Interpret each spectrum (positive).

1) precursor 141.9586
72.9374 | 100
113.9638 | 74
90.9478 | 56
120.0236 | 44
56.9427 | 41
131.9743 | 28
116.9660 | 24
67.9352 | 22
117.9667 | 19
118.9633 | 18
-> Reads as inorganic or metal-containing ion. Confidence 0.80. Elutes at 2 s.

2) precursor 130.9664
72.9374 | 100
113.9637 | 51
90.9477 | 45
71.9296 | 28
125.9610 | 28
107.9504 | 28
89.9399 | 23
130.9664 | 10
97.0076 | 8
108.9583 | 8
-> Reads as inorganic or metal-containing ion. Confidence 0.80. Elutes at 3 s.

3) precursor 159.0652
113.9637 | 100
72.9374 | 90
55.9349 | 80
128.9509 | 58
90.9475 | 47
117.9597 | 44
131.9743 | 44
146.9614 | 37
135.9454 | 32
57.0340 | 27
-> Reads as inorganic or metal-containing ion. This scan alone may not settle the call. Confidence 0.78. Elutes at 3 s.

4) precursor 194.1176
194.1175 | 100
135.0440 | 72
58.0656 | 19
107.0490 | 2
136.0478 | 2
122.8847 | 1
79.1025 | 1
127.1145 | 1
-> [M]+ of C11H16NO2; a weak lead is (4-carboxyphenyl)methyl-trimethylazanium, C[N+](C)(C)Cc1ccc(C(=O)O)cc1 or something close to it. Confidence 0.52. Elutes at 3 s.
Assigned peaks: 58.0656: C3H8N+; 135.0440: C8H7O2+ (C3H9N lost); 194.1175: precursor
Possible structures for C11H16NO2 [M]+ (probability): (4-carboxyphenyl)methyl-trimethylazanium, C[N+](C)(C)Cc1ccc(C(=O)O)cc1, p=0.35; (3-carboxyphenyl)methyl-trimethylazanium, C[N+](C)(C)Cc1cccc(C(=O)O)c1, p=0.06; other, p=0.59

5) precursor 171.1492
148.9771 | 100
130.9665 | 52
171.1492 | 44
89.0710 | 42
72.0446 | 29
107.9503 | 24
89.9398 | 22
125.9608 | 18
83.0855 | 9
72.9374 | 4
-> Best ion formula, uncertain: C9H19N2O+. Some main peaks are unassigned, so the spectrum may be mixed. Elutes at 5 s.

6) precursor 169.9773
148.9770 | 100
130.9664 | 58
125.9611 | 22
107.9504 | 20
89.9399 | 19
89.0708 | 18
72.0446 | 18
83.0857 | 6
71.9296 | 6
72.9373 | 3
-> Reads as inorganic or metal-containing ion. Confidence 0.80. Elutes at 7 s.

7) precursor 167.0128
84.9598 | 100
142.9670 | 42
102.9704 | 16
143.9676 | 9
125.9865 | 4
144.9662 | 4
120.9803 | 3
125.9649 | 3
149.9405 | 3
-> Reads as inorganic or metal-containing ion. Confidence 0.80. Elutes at 9 s.

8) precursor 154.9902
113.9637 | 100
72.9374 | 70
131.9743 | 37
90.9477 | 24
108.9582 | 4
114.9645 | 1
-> Reads as inorganic or metal-containing ion. Confidence 0.80. Elutes at 10 s.

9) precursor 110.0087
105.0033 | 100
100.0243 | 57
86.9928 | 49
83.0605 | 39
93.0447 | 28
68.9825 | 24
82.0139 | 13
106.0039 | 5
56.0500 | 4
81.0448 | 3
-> Likely magnesium adduct ion: MgC3H4NO2+. Confidence 0.80. Elutes at 14 s.

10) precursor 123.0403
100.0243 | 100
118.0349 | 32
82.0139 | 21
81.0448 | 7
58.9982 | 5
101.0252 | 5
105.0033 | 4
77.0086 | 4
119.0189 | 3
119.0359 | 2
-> Likely magnesium adduct ion: MgC4H7N2O+. Confidence 0.89. Elutes at 14 s.

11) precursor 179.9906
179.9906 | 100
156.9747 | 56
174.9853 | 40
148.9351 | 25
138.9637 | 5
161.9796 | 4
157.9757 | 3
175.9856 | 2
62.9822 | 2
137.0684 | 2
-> Reads as inorganic or metal-containing ion. Confidence 0.80. Elutes at 14 s.

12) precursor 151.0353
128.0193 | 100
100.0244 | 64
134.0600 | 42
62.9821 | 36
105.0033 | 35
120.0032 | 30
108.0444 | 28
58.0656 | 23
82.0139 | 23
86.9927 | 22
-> Likely magnesium adduct ion: MgC5H7N2O2+. Confidence 0.65. Elutes at 15 s.

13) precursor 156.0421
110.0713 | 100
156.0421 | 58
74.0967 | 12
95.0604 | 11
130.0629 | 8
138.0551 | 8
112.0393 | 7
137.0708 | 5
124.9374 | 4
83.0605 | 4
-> Reads as inorganic or metal-containing ion. This scan alone may not settle the call. Confidence 0.78. Elutes at 16 s.

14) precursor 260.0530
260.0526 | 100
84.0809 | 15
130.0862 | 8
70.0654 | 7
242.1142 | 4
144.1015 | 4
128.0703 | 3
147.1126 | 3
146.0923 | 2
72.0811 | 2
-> Likely formula C8H15NO6 ([M+K]+, ion C8H15KNO6+). Another ion of the same compound would help confirm this. Confidence 0.72. Elutes at 16 s.
Assigned peaks: 70.0654: C4H8N+; 72.0811: C4H10N+; 84.0809: C5H10N+; 128.0703: C6H10NO2+; 130.0862: C6H12NO2+; 260.0526: precursor

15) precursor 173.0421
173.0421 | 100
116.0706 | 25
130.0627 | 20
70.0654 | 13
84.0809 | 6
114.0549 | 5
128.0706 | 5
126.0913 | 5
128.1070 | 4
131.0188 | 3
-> No annotation. Elutes at 17 s.

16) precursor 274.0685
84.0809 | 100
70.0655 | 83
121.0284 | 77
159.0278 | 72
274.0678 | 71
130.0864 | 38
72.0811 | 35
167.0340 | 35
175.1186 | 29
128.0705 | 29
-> Best ion formula, uncertain: C12H13NNaO5+. Confidence 0.51. Elutes at 17 s.
Assigned peaks: 70.0655: C4H8N+; 72.0811: C4H10N+; 84.0809: C5H10N+; 121.0284: C7H5O2+; 128.0705: C6H10NO2+; 167.0340: C8H7O4+; 274.0678: precursor
Possible structures for C12H13NO5 [M+Na]+ (probability): 2-(phenylcarbonylamino)pentanedioic acid, O=C(O)CCC(NC(=O)c1ccccc1)C(=O)O, p=0.45; other, p=0.55

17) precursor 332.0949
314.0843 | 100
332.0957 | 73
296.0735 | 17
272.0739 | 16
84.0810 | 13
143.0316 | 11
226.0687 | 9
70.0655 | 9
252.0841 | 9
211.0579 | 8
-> [M+Na]+ of C11H19NO9; a weak lead is CC(=O)NC1CC(O)(C(=O)O)OC(C(O)C(O)CO)C1O or something close to it. Confidence 0.51. Elutes at 18 s.
Assigned peaks: 70.0655: C4H8N+; 84.0810: C5H10N+; 143.0316: C4H8NaO4+; 211.0579: C8H12NaO5+; 226.0687: C8H13NNaO5+; 252.0841: C10H15NNaO5+ (CH4O4 lost); 272.0739: C9H15NNaO7+ (C2H4O2 lost); 314.0843: C11H17NNaO8+ (H2O lost); 332.0957: precursor
Possible structures for C11H19NO9 [M+Na]+ (probability): N-acetylneuraminate, CC(=O)NC1C(O)CC(O)(C(=O)O)OC1C(O)C(O)CO, p=0.28; CC(=O)NC(O)(CC(=O)C(=O)O)CC(O)C(O)C(O)CO, p=0.08; CC(=O)N(O)C1C(O)CC(O)(C(=O)O)OC1CC(O)CO, p=0.07; CC(=O)NC1CC(O)(C(=O)O)OC(C(O)C(O)CO)C1O, p=0.07; other, p=0.50

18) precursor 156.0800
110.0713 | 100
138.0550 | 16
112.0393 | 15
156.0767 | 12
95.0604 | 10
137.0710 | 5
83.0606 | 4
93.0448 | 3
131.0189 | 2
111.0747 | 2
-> Unassigned. Elutes at 19 s.

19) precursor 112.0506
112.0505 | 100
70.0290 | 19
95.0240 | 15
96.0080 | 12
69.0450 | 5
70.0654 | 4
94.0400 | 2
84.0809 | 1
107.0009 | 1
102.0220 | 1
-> Likely Cytosine, N=c1ccnc(O)[nH]1 (C4H5N3O, [M+H]+). Confidence 0.72. Elutes at 19 s.
Assigned peaks: 69.0450: C3H5N2+ (HNCO lost); 70.0290: C3H4NO+ (CH2N2 lost); 94.0400: C4H4N3+ (H2O lost); 95.0240: C4H3N2O+ (NH3 lost); 112.0505: precursor
Possible structures for C4H5N3O [M+H]+ (probability): Cytosine, N=c1ccnc(O)[nH]1, p=0.72; Isocytosine, Nc1nc(=O)cc[nH]1, p=0.04; other, p=0.24

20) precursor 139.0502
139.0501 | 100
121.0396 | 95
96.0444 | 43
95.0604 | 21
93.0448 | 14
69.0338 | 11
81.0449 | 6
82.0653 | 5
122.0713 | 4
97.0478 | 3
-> [M+H]+ of C6H6N2O2; best candidate, uncertain: Urocanic acid, O=C(O)C=Cc1cnc[nH]1. Confidence 0.67. Elutes at 19 s.
Assigned peaks: 69.0338: C4H5O+ (C2H2N2O lost); 81.0449: C4H5N2+ (C2H2O2 lost); 93.0448: C5H5N2+ (CH2O2 lost); 95.0604: C5H7N2+ (CO2 lost); 96.0444: C5H6NO+ (HNCO lost); 121.0396: C6H5N2O+ (H2O lost); 139.0501: precursor
Possible structures for C6H6N2O2 [M+H]+ (probability): Urocanic acid, O=C(O)C=Cc1cnc[nH]1, p=0.67; other, p=0.33

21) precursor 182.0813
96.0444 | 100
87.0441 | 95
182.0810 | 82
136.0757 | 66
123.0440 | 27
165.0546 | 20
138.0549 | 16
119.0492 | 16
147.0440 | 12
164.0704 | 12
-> [M+H]+ of C9H11NO3; best candidate, uncertain: Tyrosine, NC(Cc1ccc(O)cc1)C(=O)O. Confidence 0.65. Elutes at 19 s.
Assigned peaks: 87.0441: C4H7O2+ (C5H5NO lost); 96.0444: C5H6NO+ (C4H6O2 lost); 119.0492: C8H7O+ (CH5NO2 lost); 123.0440: C7H7O2+ (C2H5NO lost); 136.0757: C8H10NO+ (CH2O2 lost); 138.0549: C7H8NO2+ (C2H4O lost); 147.0440: C9H7O2+ (H2O + NH3 lost); 164.0704: C9H10NO2+ (H2O lost); 165.0546: C9H9O3+ (NH3 lost); 182.0810: precursor
Possible structures for C9H11NO3 [M+H]+ (probability): Tyrosine, NC(Cc1ccc(O)cc1)C(=O)O, p=0.65; other, p=0.35

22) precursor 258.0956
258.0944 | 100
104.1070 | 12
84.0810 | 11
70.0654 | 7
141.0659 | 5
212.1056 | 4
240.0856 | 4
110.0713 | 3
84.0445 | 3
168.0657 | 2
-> Best ion formula, uncertain: C9H17NNaO6+. Another ion of the same compound would help confirm this. Confidence 0.85. Elutes at 20 s.
Assigned peaks: 70.0654: C4H8N+; 84.0445: C4H6NO+; 84.0810: C5H10N+; 104.1070: C5H14NO+; 168.0657: C8H10NO3+ (CH7NaO3 lost); 258.0944: precursor

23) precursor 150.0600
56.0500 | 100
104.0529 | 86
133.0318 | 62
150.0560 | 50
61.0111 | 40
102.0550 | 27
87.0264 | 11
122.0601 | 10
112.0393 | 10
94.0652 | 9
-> Likely formula C5H11NO2S ([M+H]+, ion C5H12NO2S+). Confidence 0.85. Elutes at 20 s.
Assigned peaks: 56.0500: C3H6N+ (C2H6O2S lost); 61.0111: C2H5S+ (C3H7NO2 lost); 87.0264: C4H7S+ (CH5NO2 lost); 102.0550: C4H8NO2+ (CH4S lost); 104.0529: C4H10NS+ (CH2O2 lost); 133.0318: C5H9O2S+ (NH3 lost)
Possible structures for C5H11NO2S [M+H]+ (probability): Methionine, CSCCC(N)C(=O)O, p=0.15; other, p=0.85

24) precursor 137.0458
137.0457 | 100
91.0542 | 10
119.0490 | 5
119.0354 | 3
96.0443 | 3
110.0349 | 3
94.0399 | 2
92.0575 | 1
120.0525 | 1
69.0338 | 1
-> Composition C5H5N4O+; not identified further. Elutes at 21 s.

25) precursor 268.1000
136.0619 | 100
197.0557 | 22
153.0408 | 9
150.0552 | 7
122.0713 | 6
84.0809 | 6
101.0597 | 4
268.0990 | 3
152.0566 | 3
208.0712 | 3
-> Low-mass fragments fit 84.0809 C5H10N+. Elutes at 22 s.

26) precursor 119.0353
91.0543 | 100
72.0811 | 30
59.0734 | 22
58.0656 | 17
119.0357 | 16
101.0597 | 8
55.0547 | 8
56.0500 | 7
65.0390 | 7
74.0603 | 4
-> Composition C5H3N4+; not identified further. Another ion of the same compound would help confirm this. Elutes at 23 s.

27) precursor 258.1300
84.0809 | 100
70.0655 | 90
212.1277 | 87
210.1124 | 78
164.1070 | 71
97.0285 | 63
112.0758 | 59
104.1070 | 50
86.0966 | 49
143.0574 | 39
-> Low-mass fragments fit 104.1070 C5H14NO+, 86.0966 C5H12N+, 84.0809 C5H10N+, 70.0655 C4H8N+. Commonly read as 104.1070 (choline), 86.0966 (leucine or isoleucine immonium), 84.0809 (lysine or pipecolate immonium), though other structures fit. Elutes at 23 s.

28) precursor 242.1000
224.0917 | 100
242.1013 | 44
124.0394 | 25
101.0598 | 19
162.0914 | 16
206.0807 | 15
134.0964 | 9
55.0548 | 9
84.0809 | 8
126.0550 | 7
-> Composition C9H17NNaO5+; not identified further. Another ion of the same compound would help confirm this. Elutes at 24 s.

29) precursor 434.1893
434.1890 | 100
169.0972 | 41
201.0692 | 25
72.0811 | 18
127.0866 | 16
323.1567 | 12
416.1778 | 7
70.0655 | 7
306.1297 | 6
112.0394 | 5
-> Likely formula C17H31N5O4S2 ([M+H]+, ion C17H32N5O4S2+). Likely class: Carboxylic acids and derivatives. Confidence 0.87. Elutes at 24 s.
Assigned peaks: 70.0655: C4H8N+; 72.0811: C4H10N+; 112.0394: C5H6NO2+; 127.0866: C6H11N2O+; 169.0972: C8H13N2O2+; 306.1297: C12H24N3O2S2+; 323.1567: C12H27N4O2S2+; 416.1778: C17H30N5O3S2+ (H2O lost); 434.1890: precursor

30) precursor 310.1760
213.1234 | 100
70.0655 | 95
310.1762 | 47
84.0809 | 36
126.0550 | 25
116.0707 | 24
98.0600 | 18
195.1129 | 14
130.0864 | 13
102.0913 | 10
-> Likely Pro-Pro-Pro, O=C(O)C1CCCN1C(=O)C1CCCN1C(=O)C1CCCN1 or a close isomer (C15H23N3O4, [M+H]+). Likely class: Polypeptides. Confidence 0.76. Elutes at 24 s.
Assigned peaks: 70.0655: C4H8N+; 84.0809: C5H10N+; 98.0600: C5H8NO+; 102.0913: C5H12NO+; 116.0707: C5H10NO2+; 126.0550: C6H8NO2+; 130.0864: C6H12NO2+; 195.1129: C10H15N2O2+; 213.1234: C10H17N2O3+ (C5H7NO lost); 310.1762: precursor
Possible structures for C15H23N3O4 [M+H]+ (probability): Pro-Pro-Pro, O=C(O)C1CCCN1C(=O)C1CCCN1C(=O)C1CCCN1, p=0.76; other, p=0.24

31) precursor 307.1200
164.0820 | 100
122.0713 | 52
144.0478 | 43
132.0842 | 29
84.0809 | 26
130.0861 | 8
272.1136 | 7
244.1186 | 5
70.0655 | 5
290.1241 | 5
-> Low-mass fragments fit 122.0713 C6H8N3+, 84.0809 C5H10N+, 70.0655 C4H8N+. Commonly read as 84.0809 (lysine or pipecolate immonium), though other structures fit. Elutes at 24 s.

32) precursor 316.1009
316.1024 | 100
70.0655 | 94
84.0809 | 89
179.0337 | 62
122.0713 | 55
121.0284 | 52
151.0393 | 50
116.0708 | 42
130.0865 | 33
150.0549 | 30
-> Best ion formula, uncertain: C13H18NO8+. Confidence 0.76. Elutes at 25 s.
Assigned peaks: 70.0655: C4H8N+; 84.0809: C5H10N+; 116.0708: C5H10NO2+; 121.0284: C7H5O2+; 130.0865: C6H12NO2+; 150.0549: C8H8NO2+; 151.0393: C8H7O3+; 179.0337: C9H7O4+; 316.1024: precursor
Possible structures for C13H19NO9 [M+H-H2O]+ (probability): 5-N-Acetyl-9-O-acetyl-2-deoxy-2,3-didehydro-neuraminic acid, CC(=O)NC1C(O)C=C(C(=O)O)OC1C(O)C(O)COC(C)=O, p=0.12; other, p=0.88

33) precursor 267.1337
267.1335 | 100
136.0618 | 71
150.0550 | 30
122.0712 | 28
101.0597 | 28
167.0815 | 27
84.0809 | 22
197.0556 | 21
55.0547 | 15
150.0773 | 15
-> Composition C13H19N2O4+; not identified further. Another ion of the same compound would help confirm this. Confidence 0.98. Elutes at 25 s.
Assigned peaks: 55.0547: C4H7+; 84.0809: C5H10N+; 101.0597: C5H9O2+; 150.0550: C8H8NO2+; 167.0815: C8H11N2O2+; 197.0556: C8H9N2O4+ (C5H10 lost); 267.1335: precursor

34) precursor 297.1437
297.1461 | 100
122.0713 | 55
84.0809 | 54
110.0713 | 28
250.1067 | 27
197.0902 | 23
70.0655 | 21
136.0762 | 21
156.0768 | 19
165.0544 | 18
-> Best ion formula, uncertain: C14H21N2O5+. This scan alone may not settle the call. Confidence 0.73. Elutes at 25 s.
Assigned peaks: 70.0655: C4H8N+; 84.0809: C5H10N+; 136.0762: C8H10NO+; 165.0544: C9H9O3+; 250.1067: C13H16NO4+ (CH5NO lost); 297.1461: precursor

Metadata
Organism or sample type: Mus musculus
Mass spectrometer: Q Exactive
Time: necropsy
Material: stool
Latitude and longitude as deposited: 42.06 N, 87.67 W
Method: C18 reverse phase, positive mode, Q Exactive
Treatment: MV
Strain: C57BL/6N
Extract: methanol-water (1:1)
Sleep: sleep deprivation
Dataset: ONR Primary - Stool
